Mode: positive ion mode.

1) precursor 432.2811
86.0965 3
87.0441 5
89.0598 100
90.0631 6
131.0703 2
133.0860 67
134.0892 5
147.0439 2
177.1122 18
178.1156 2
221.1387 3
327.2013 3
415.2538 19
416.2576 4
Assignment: Likely Nonaethylene glycol, OCCOCCOCCOCCOCCOCCOCCOCCOCCO (C18H38O10, [M+NH4]+). Likely class: Organooxygen compounds. Eluted at 2.1 min.
Possible structures for C18H38O10 [M+NH4]+ (probability): Nonaethylene glycol, OCCOCCOCCOCCOCCOCCOCCOCCOCCO, p=0.87; not listed, p=0.13
Annotated peaks: m/z 415.2538 C18H39O10+ (NH3 lost); m/z 177.1122 C8H17O4+ (piece *CCOCCOCCOCCO); m/z 133.0860 C6H13O3+ (piece *CCOCCOCCO); m/z 89.0598 C4H9O2+ (piece *CCOCCO); m/z 87.0441 C4H7O2+

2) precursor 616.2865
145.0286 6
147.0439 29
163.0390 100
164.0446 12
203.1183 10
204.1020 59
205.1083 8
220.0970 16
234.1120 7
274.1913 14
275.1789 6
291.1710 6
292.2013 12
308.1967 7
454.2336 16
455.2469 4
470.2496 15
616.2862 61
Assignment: C31H42N3O10+; most likely C31H41N3O10 as [M+H]+. No structure assigned. Eluted at 2.1 min.
Annotated peaks: m/z 616.2862 C31H42N3O10+ (precursor); m/z 470.2496 C22H36N3O8+; m/z 454.2336 C25H32N3O5+; m/z 308.1967 C16H26N3O3+; m/z 292.2013 C16H26N3O2+; m/z 291.1710 C16H23N2O3+; m/z 275.1789 C21H23+; m/z 274.1913 C16H24N3O+; m/z 234.1120 C13H16NO3+; m/z 220.0970 C12H14NO3+; m/z 204.1020 C12H14NO2+; m/z 203.1183 C12H15N2O+; m/z 163.0390 C9H7O3+; m/z 147.0439 C9H7O2+; m/z 145.0286 C9H5O2+

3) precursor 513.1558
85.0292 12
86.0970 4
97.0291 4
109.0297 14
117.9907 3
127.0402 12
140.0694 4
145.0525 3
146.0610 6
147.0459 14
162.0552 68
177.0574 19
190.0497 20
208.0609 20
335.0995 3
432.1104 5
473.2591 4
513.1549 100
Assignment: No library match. No formula scored well. Low-mass fragments fit 97.0291 C5H5O2+, 86.0970 C5H12N+, 85.0292 C4H5O2+. Eluted at 2.1 min.

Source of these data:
Source: Zea mays
Instrument: Q-Exactive
Study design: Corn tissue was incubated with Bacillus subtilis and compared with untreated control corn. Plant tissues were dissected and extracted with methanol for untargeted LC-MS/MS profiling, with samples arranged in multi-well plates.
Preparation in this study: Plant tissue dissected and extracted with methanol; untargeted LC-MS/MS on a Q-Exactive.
Extract: methanol
Material: corn plant tissue
Treatment: untreated control
Project: Corn-Bacillus Interaction V
